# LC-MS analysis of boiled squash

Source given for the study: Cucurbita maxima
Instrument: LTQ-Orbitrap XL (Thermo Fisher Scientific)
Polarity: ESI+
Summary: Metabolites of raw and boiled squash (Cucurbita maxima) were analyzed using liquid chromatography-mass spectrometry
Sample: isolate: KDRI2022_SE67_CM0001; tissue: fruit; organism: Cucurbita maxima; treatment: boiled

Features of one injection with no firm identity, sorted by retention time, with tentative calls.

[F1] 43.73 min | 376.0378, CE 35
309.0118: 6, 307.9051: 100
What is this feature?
Best ion formula, uncertain: C15H17Cl3N3O2+. A better scan would help confirm this. Much of the strong signal is not assigned to this ion.

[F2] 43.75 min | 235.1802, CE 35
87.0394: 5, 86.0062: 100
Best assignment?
Best ion formula, uncertain: C14H23N2O+. Much of the strong signal is not assigned to this ion.

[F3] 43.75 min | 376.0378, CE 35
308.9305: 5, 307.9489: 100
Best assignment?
Best ion formula, uncertain: C15H17Cl3N3O2+. A better scan would help confirm this. Much of the strong signal is not assigned to this ion.

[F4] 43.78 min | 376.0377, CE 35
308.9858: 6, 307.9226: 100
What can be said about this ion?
Best ion formula, uncertain: C15H17Cl3N3O2+. A better scan would help confirm this. Much of the strong signal is not assigned to this ion.

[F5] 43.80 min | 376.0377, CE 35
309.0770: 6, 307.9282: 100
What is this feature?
Best ion formula, uncertain: C15H17Cl3N3O2+. A better scan would help confirm this. Much of the strong signal is not assigned to this ion.

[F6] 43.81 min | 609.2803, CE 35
592.2322: 3, 578.3467: 7, 577.2458: 26, 449.2313: 23, 448.2040: 100, 437.1937: 3, 436.2112: 12 <C26H30NO5+ (C7H11NO4 lost)>, 434.2822: 3, 398.2318: 24 <C24H32NO4+>, 397.3101: 91, 396.7026: 8, 395.1845: 6, 369.3159: 3, 368.1725: 12 <C18H26NO7+>, 366.2403: 5, 365.1906: 14, 348.1447: 3, 236.2411: 8, 224.1995: 3, 195.0785: 19 <C14H11O+>, 192.1240: 3, 173.9917: 3
What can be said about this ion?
Tentatively Reserpine, COC(=O)C1C2CC3c4[nH]c5cc(OC)ccc5c4CCN3CC2CC(OC(=O)c2cc(OC)c(OC)c(OC)c2)C1OC (C33H40N2O9, [M+H]+). Confidence 0.62.
Ranked candidates for C33H40N2O9 [M+H]+: Reserpine, COC(=O)C1C2CC3c4[nH]c5cc(OC)ccc5c4CCN3CC2CC(OC(=O)c2cc(OC)c(OC)c(OC)c2)C1OC 0.62; Methoserpidine, COC(=O)C1C2CC3c4[nH]c5ccc(OC)cc5c4CCN3CC2CC(OC(=O)c2cc(OC)c(OC)c(OC)c2)C1OC 0.11; none of these 0.27

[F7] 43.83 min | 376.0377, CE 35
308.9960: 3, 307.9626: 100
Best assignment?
Best ion formula, uncertain: C15H17Cl3N3O2+. A better scan would help confirm this. Much of the strong signal is not assigned to this ion.

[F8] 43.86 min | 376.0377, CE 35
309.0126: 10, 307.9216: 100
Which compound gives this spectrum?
Best ion formula, uncertain: C15H17Cl3N3O2+. A better scan would help confirm this. Much of the strong signal is not assigned to this ion.
